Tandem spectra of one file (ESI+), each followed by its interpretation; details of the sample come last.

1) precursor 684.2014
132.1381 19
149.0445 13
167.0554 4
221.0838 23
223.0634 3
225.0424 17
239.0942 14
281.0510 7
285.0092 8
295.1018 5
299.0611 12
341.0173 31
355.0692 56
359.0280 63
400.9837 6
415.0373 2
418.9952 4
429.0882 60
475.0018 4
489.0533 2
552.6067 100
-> Reads as siloxane background ion. Eluted at 86.3 min.

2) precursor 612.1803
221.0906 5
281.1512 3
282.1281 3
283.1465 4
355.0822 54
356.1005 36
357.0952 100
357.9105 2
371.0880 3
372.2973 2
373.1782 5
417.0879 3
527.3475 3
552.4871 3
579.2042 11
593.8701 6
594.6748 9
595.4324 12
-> Reads as siloxane background ion. A better scan would help confirm this. Eluted at 86.6 min.

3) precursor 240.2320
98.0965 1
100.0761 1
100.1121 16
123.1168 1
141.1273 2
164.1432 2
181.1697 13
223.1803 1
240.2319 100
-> Ion formula probably C15H30NO+. Eluted at 86.9 min.
Annotated peaks: 98.0965 C6H12N+; 100.0761 C5H10NO+; 100.1121 C6H14N+; 123.1168 C9H15+; 141.1273 C9H17O+; 240.2319 C15H30NO+ (precursor)

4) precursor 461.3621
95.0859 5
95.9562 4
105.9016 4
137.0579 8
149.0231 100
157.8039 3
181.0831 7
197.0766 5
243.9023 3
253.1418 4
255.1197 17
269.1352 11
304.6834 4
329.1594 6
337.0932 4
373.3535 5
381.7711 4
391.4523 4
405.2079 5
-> [M+H]+ of C29H48O4; a weak lead is 1-O-decyl 2-O-(9-methyldecyl) benzene-1,2-dicarboxylate, CCCCCCCCCCOC(=O)c1ccccc1C(=O)OCCCCCCCCC(C)C or something close to it. A better scan would help confirm this. Eluted at 86.9 min.
Annotated peaks: 95.0859 C7H11+; 149.0231 C8H5O3+; 253.1418 C14H21O4+
Possible structures for C29H48O4 [M+H]+ (probability): 1-O-decyl 2-O-undecyl benzene-1,2-dicarboxylate, CCCCCCCCCCCOC(=O)c1ccccc1C(=O)OCCCCCCCCCC 0.22; CCCCCCCCCCCCCCOC(=O)c1ccccc1C(=O)OC(C(C)C)C(C)C 0.04; 2-O-heptan-2-yl 1-O-tetradecyl benzene-1,2-dicarboxylate, CCCCCCCCCCCCCCOC(=O)c1ccccc1C(=O)OC(C)CCCCC 0.03; 1-O-decyl 2-O-(9-methyldecyl) benzene-1,2-dicarboxylate, CCCCCCCCCCOC(=O)c1ccccc1C(=O)OCCCCCCCCC(C)C 0.03; none of these 0.68

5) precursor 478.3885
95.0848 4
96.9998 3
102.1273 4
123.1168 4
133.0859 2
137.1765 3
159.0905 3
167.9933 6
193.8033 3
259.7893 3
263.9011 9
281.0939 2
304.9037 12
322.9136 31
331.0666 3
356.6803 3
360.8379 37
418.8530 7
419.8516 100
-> Ion formula probably C29H52NO4+. A better scan would help confirm this. Some main peaks are unassigned, so the spectrum may be mixed. Eluted at 87.1 min.

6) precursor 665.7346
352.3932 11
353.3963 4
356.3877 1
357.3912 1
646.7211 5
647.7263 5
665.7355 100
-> Reads as inorganic or metal-containing ion. A better scan would help confirm this. Eluted at 87.1 min.

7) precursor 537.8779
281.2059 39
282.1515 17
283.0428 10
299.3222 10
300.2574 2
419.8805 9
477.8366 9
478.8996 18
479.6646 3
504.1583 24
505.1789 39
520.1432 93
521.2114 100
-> Reads as inorganic or metal-containing ion. A better scan would help confirm this. Eluted at 87.2 min.

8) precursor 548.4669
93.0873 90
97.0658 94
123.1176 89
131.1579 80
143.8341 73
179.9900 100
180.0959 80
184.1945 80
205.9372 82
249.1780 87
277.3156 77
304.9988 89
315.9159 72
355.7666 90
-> Ion formula probably C34H62NO4+. A better scan would help confirm this. Eluted at 87.2 min.

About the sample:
Organism: Homo sapiens
Instrument: LTQ Orbitrap Velos
Treatment: mock infection (control)
Time: 36 h
Material: primary lung fibroblasts
Method: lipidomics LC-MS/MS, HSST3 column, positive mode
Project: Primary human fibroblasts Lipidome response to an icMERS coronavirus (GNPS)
